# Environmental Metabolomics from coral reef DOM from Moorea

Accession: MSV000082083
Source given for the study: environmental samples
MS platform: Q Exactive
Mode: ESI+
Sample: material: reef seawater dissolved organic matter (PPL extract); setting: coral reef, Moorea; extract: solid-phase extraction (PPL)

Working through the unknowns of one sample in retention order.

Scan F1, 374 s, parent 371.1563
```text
89.0057|108 <C3H5OS+>
97.0649|54 <C6H9O+>
104.9829|1000
115.0755|190 <C6H11O2+>
117.0911|295 <C6H13O2+>
122.9933|68
161.0091|63
175.1331|52 <C9H19O3+>
179.0197|96 <C6H11O2S2+>
193.1437|57 <C9H21O4+>
353.1455|140 <C15H29O5S2+ (H2O lost)>
371.1557|116 <C15H31O6S2+ (precursor)>
```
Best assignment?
Ion C15H31O6S2+, likely [M+H]+ of C15H30O6S2; structure open.

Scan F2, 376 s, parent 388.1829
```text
89.0057|123 <C3H5OS+>
97.0650|46 <C6H9O+>
104.9829|1000
115.0755|238 <C6H11O2+>
117.0911|326 <C6H13O2+>
122.9934|76
161.0091|74
173.1176|45 <C9H17O3+>
175.1332|65 <C9H19O3+>
179.0197|142 <C6H11O2S2+>
193.1437|112 <C9H21O4+>
237.0616|76
353.1458|691 <C15H29O5S2+ (H2O + NH3 lost)>
371.1563|324 <C15H31O6S2+ (NH3 lost)>
```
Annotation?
Ion C15H34NO6S2+, likely [M+NH4]+ of C15H30O6S2; structure open.

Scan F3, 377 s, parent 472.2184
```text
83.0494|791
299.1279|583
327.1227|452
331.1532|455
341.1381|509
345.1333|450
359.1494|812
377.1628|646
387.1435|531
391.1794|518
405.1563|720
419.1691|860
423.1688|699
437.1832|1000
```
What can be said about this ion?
Ion C22H34NO10+, likely [M+NH4]+ of C22H30O10; structure open.

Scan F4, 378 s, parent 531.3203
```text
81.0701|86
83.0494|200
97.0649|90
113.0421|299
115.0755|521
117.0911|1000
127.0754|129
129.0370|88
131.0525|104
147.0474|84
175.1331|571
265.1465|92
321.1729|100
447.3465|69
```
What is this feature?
Formula candidates: C24H51O10S+, score 0.69. The first would be C24H50O10S as [M+H]+. If C24H51O10S+: fragments: 265.1465 C12H25O4S+, 175.1331 C9H19O3+, 147.0474 C6H11O2S+, 131.0525 C6H11OS+, 129.0370 C6H9OS+, 127.0754 C7H11O2+, 117.0911 C6H13O2+, 115.0755 C6H11O2+, 113.0421 C6H9S+, 97.0649 C6H9O+, 83.0494 C5H7O+, 81.0701 C6H9+. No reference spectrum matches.

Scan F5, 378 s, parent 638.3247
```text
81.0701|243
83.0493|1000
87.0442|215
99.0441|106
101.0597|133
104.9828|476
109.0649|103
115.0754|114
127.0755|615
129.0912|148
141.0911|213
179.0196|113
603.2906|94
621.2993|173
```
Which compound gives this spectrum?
Neutral losses: NH3 to 621.2993. Small ions: 141.0911 C8H13O2+, 129.0912 C7H13O2+, 127.0755 C7H11O2+, 115.0754 C6H11O2+, 109.0649 C7H9O+, 101.0597 C5H9O2+, 99.0441 C5H7O2+, 87.0442 C4H7O2+, 83.0493 C5H7O+, 81.0701 C6H9+. No confident formula. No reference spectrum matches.

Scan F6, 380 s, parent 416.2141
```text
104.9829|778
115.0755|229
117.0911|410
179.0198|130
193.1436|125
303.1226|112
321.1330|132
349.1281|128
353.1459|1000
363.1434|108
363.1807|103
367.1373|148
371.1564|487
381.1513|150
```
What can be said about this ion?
Neutral losses: C2H7N to 371.1564. Small ions: 117.0911 C6H13O2+, 115.0755 C6H11O2+. No confident formula. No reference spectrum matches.

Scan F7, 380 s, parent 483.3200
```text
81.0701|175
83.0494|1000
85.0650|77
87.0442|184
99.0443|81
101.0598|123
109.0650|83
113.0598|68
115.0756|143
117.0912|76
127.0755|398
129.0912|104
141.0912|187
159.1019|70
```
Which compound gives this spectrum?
Small ions: 159.1019 C8H15O3+, 141.0912 C8H13O2+, 129.0912 C7H13O2+, 127.0755 C7H11O2+, 117.0912 C6H13O2+, 115.0756 C6H11O2+, 113.0598 C6H9O2+, 109.0650 C7H9O+, 101.0598 C5H9O2+, 99.0443 C5H7O2+, 87.0442 C4H7O2+, 85.0650 C5H9O+, 83.0494 C5H7O+, 81.0701 C6H9+. Formula candidates: C22H48N2O7P+, score 0.40. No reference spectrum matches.

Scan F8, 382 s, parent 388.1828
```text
89.0057|104 <C3H5OS+>
104.9828|1000
115.0755|223 <C6H11O2+>
117.0911|376 <C6H13O2+>
122.9933|72
161.0091|89
163.0247|46
173.1174|51 <C9H17O3+>
175.1331|72 <C9H19O3+>
179.0197|157 <C6H11O2S2+>
193.1436|110 <C9H21O4+>
237.0615|67
353.1457|674 <C15H29O5S2+ (H2O + NH3 lost)>
371.1562|328 <C15H31O6S2+ (NH3 lost)>
```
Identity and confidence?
Ion C15H34NO6S2+, likely [M+NH4]+ of C15H30O6S2; structure open.

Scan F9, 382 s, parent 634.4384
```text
81.0702|265 <C6H9+>
83.0494|1000 <C5H7O+>
87.0443|398 <C4H7O2+>
89.0599|509 <C4H9O2+>
99.0443|123 <C5H7O2+>
101.0599|135 <C5H9O2+>
115.0756|507 <C6H11O2+>
117.0912|207 <C6H13O2+>
127.0756|761 <C7H11O2+>
129.0912|173 <C7H13O2+>
133.0861|369 <C6H13O3+>
141.0912|316 <C8H13O2+>
159.1020|127 <C8H15O3+>
177.1127|106 <C8H17O4+>
```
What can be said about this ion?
Tentative composition C29H64NO13+.

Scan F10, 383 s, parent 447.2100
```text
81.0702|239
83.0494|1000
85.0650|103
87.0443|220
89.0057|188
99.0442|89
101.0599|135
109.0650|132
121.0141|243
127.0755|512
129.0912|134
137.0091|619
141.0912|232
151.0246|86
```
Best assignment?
Small ions: 141.0912 C8H13O2+, 129.0912 C7H13O2+, 127.0755 C7H11O2+, 109.0650 C7H9O+, 101.0599 C5H9O2+, 99.0442 C5H7O2+, 87.0443 C4H7O2+, 85.0650 C5H9O+, 83.0494 C5H7O+, 81.0702 C6H9+. No confident formula. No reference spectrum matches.

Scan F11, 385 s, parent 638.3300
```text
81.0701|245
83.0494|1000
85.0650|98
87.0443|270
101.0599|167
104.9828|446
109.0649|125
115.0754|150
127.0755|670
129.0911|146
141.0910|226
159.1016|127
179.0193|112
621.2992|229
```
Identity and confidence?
Small ions: 159.1016 C8H15O3+, 141.0910 C8H13O2+, 129.0911 C7H13O2+, 127.0755 C7H11O2+, 115.0754 C6H11O2+, 109.0649 C7H9O+, 101.0599 C5H9O2+, 87.0443 C4H7O2+, 85.0650 C5H9O+, 83.0494 C5H7O+, 81.0701 C6H9+. No confident formula. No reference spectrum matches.

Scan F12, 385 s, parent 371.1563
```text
89.0057|109 <C3H5OS+>
97.0649|47 <C6H9O+>
104.9828|1000
115.0755|148 <C6H11O2+>
117.0911|308 <C6H13O2+>
122.9934|66
161.0092|70
175.1330|44 <C9H19O3+>
179.0197|118 <C6H11O2S2+>
193.1436|56 <C9H21O4+>
353.1455|137 <C15H29O5S2+ (H2O lost)>
371.1558|98 <C15H31O6S2+ (precursor)>
```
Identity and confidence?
Ion C15H31O6S2+, likely [M+H]+ of C15H30O6S2; structure open.

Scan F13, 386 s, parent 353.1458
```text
89.0057|77 <C3H5OS+>
104.9829|1000
115.0754|108 <C6H11O2+>
117.0911|324 <C6H13O2+>
122.9934|49 <C3H7OS2+>
161.0091|107 <C6H9OS2+>
163.0250|47 <C6H11OS2+>
175.1333|52 <C9H19O3+>
179.0196|52 <C6H11O2S2+>
193.1435|62 <C9H21O4+>
229.1223|44
275.1286|69
335.1495|52
353.1480|177 <C15H29O5S2+ (precursor)>
```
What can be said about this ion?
Tentative composition C15H29O5S2+. This ion alone may not settle the call.

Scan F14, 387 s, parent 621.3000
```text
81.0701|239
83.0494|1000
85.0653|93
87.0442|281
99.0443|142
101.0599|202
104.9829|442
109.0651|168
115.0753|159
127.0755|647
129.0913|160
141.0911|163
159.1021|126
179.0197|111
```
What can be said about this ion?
Small ions: 159.1021 C8H15O3+, 141.0911 C8H13O2+, 129.0913 C7H13O2+, 127.0755 C7H11O2+, 115.0753 C6H11O2+, 109.0651 C7H9O+, 101.0599 C5H9O2+, 99.0443 C5H7O2+, 87.0442 C4H7O2+, 85.0653 C5H9O+, 83.0494 C5H7O+, 81.0701 C6H9+. No confident formula. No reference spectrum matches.

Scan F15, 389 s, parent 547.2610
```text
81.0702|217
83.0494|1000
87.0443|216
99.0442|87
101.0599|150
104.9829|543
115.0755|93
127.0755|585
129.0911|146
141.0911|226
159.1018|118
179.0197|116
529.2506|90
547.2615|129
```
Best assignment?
Formula candidates: C23H47O10S2+, score 0.71. The first would be C23H46O10S2 as [M+H]+. If C23H47O10S2+: peaks explained: 529.2506 C23H45O9S2+, 159.1018 C8H15O3+, 141.0911 C8H13O2+, 129.0911 C7H13O2+, 127.0755 C7H11O2+, 115.0755 C6H11O2+, 101.0599 C5H9O2+, 99.0442 C5H7O2+, 87.0443 C4H7O2+, 83.0494 C5H7O+, 81.0702 C6H9+. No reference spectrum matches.

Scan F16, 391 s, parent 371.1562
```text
89.0057|103 <C3H5OS+>
97.0649|45 <C6H9O+>
104.9829|1000
115.0755|151 <C6H11O2+>
117.0911|323 <C6H13O2+>
122.9934|56
161.0092|77
175.1332|47 <C9H19O3+>
179.0197|215 <C6H11O2S2+>
193.1437|56 <C9H21O4+>
353.1451|140 <C15H29O5S2+ (H2O lost)>
371.1535|78 <C15H31O6S2+ (precursor)>
```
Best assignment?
Ion C15H31O6S2+, likely [M+H]+ of C15H30O6S2; structure open.

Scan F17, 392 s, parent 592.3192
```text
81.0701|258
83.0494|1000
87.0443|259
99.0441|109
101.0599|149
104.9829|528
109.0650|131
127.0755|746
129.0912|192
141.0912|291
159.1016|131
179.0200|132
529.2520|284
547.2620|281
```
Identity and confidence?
Neutral losses: C2H7N to 547.2620. Small ions: 159.1016 C8H15O3+, 141.0912 C8H13O2+, 129.0912 C7H13O2+, 127.0755 C7H11O2+, 109.0650 C7H9O+, 101.0599 C5H9O2+, 99.0441 C5H7O2+, 87.0443 C4H7O2+, 83.0494 C5H7O+, 81.0701 C6H9+. No confident formula. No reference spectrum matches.

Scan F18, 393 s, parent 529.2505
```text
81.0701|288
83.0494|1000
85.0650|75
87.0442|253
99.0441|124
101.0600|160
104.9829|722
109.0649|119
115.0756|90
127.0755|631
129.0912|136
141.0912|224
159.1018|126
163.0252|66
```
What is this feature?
Small ions: 159.1018 C8H15O3+, 141.0912 C8H13O2+, 129.0912 C7H13O2+, 127.0755 C7H11O2+, 115.0756 C6H11O2+, 109.0649 C7H9O+, 101.0600 C5H9O2+, 99.0441 C5H7O2+, 87.0442 C4H7O2+, 85.0650 C5H9O+, 83.0494 C5H7O+, 81.0701 C6H9+. No confident formula. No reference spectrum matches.

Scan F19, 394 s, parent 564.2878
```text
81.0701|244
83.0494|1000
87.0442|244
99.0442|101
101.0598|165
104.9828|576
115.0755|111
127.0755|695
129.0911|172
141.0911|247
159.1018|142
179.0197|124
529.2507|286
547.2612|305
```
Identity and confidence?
Neutral losses: NH3 to 547.2612, H2O + NH3 to 529.2507. Small ions: 159.1018 C8H15O3+, 141.0911 C8H13O2+, 129.0911 C7H13O2+, 127.0755 C7H11O2+, 115.0755 C6H11O2+, 101.0598 C5H9O2+, 99.0442 C5H7O2+, 87.0442 C4H7O2+, 83.0494 C5H7O+, 81.0701 C6H9+. No confident formula. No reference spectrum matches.

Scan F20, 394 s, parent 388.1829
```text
89.0057|69 <C3H5OS+>
104.9829|1000
115.0756|148 <C6H11O2+>
117.0911|400 <C6H13O2+>
161.0092|59
175.1333|72 <C9H19O3+>
179.0198|455 <C6H11O2S2+>
193.1436|95 <C9H21O4+>
237.0613|148
295.1028|75 <C12H23O4S2+ (C3H11NO2 lost)>
321.1326|53
353.1461|550 <C15H29O5S2+ (H2O + NH3 lost)>
356.2227|61
371.1571|167 <C15H31O6S2+ (NH3 lost)>
```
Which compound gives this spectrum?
Ion C15H34NO6S2+, likely [M+NH4]+ of C15H30O6S2; structure open.

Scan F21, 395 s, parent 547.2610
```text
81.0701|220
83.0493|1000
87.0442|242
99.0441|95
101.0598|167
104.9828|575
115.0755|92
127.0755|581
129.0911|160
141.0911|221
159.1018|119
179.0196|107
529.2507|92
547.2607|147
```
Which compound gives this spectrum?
Formula candidates: C23H47O10S2+, score 0.71. The first would be C23H46O10S2 as [M+H]+. If C23H47O10S2+: fragments: 529.2507 C23H45O9S2+, 159.1018 C8H15O3+, 141.0911 C8H13O2+, 129.0911 C7H13O2+, 127.0755 C7H11O2+, 115.0755 C6H11O2+, 101.0598 C5H9O2+, 99.0441 C5H7O2+, 87.0442 C4H7O2+, 83.0493 C5H7O+, 81.0701 C6H9+. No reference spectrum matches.

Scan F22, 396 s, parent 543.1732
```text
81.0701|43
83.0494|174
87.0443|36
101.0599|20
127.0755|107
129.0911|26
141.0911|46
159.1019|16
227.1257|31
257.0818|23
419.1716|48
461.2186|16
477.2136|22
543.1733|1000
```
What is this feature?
Small ions: 159.1019 C8H15O3+, 141.0911 C8H13O2+, 129.0911 C7H13O2+, 127.0755 C7H11O2+, 101.0599 C5H9O2+, 87.0443 C4H7O2+, 83.0494 C5H7O+, 81.0701 C6H9+. Formula candidates: C25H35O9S2+, score 0.09. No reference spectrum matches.

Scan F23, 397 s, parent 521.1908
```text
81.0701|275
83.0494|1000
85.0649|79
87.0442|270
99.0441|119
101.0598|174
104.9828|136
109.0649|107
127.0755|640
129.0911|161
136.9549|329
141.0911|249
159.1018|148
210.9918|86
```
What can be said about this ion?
Small ions: 159.1018 C8H15O3+, 141.0911 C8H13O2+, 129.0911 C7H13O2+, 127.0755 C7H11O2+, 109.0649 C7H9O+, 101.0598 C5H9O2+, 99.0441 C5H7O2+, 87.0442 C4H7O2+, 85.0649 C5H9O+, 83.0494 C5H7O+, 81.0701 C6H9+. Formula candidates: C19H39O12P2+, score 0.47. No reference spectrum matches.

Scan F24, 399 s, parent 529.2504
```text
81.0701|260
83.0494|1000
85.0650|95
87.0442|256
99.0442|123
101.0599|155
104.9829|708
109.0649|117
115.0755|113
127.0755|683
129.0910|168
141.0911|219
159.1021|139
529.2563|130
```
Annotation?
Small ions: 159.1021 C8H15O3+, 141.0911 C8H13O2+, 129.0910 C7H13O2+, 127.0755 C7H11O2+, 115.0755 C6H11O2+, 109.0649 C7H9O+, 101.0599 C5H9O2+, 99.0442 C5H7O2+, 87.0442 C4H7O2+, 85.0650 C5H9O+, 83.0494 C5H7O+, 81.0701 C6H9+. No confident formula. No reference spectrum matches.

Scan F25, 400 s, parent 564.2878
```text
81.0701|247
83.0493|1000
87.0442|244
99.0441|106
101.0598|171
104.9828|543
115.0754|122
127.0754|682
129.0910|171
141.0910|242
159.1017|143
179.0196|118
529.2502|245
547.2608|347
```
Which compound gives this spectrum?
Neutral losses: NH3 to 547.2608, H2O + NH3 to 529.2502. Small ions: 159.1017 C8H15O3+, 141.0910 C8H13O2+, 129.0910 C7H13O2+, 127.0754 C7H11O2+, 115.0754 C6H11O2+, 101.0598 C5H9O2+, 99.0441 C5H7O2+, 87.0442 C4H7O2+, 83.0493 C5H7O+, 81.0701 C6H9+. No confident formula. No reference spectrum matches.

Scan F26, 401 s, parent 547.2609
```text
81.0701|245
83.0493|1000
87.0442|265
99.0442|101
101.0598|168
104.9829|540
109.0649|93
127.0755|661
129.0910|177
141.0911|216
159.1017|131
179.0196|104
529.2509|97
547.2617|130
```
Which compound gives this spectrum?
Formula candidates: C23H47O10S2+, score 0.79. The first would be C23H46O10S2 as [M+H]+. If C23H47O10S2+: fragments: 529.2509 C23H45O9S2+, 159.1017 C8H15O3+, 141.0911 C8H13O2+, 129.0910 C7H13O2+, 127.0755 C7H11O2+, 109.0649 C7H9O+, 101.0598 C5H9O2+, 99.0442 C5H7O2+, 87.0442 C4H7O2+, 83.0493 C5H7O+, 81.0701 C6H9+. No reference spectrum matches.

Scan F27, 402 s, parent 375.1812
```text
81.0701|14 <C6H9+>
85.0286|186 <C4H5O2+>
86.0319|44
93.0700|12 <C7H9+>
95.0857|14 <C7H11+>
99.0442|13 <C5H7O2+>
107.0856|13 <C8H11+>
109.0647|13 <C7H9O+>
283.1331|12 <C18H19O3+ (C3H8O3 lost)>
298.2093|29
311.1632|13
329.1753|16 <C20H25O4+ (CH2O2 lost)>
357.1696|24 <C21H25O5+ (H2O lost)>
375.1819|1000 <C21H27O6+ (precursor)>
```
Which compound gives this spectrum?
Tentative composition C21H27O6+.

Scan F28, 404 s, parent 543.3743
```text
81.0701|252 <C6H9+>
83.0494|1000 <C5H7O+>
85.0650|69 <C5H9O+>
87.0442|235 <C4H7O2+>
99.0442|118 <C5H7O2+>
101.0599|162 <C5H9O2+>
109.0649|110 <C7H9O+>
115.0755|87 <C6H11O2+>
117.0911|134 <C6H13O2+>
127.0755|677 <C7H11O2+>
129.0911|172 <C7H13O2+>
141.0911|230 <C8H13O2+>
159.1018|115 <C8H15O3+>
217.1436|64 <C11H21O4+>
```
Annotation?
Ion C26H55O11+, likely [M+H]+ of C26H54O11; structure open.

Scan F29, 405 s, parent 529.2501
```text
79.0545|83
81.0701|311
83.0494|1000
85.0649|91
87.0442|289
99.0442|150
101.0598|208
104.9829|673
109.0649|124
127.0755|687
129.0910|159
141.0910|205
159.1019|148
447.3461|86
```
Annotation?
Small ions: 159.1019 C8H15O3+, 141.0910 C8H13O2+, 129.0910 C7H13O2+, 127.0755 C7H11O2+, 109.0649 C7H9O+, 101.0598 C5H9O2+, 99.0442 C5H7O2+, 87.0442 C4H7O2+, 85.0649 C5H9O+, 83.0494 C5H7O+, 81.0701 C6H9+, 79.0545 C6H7+. No confident formula. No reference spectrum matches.
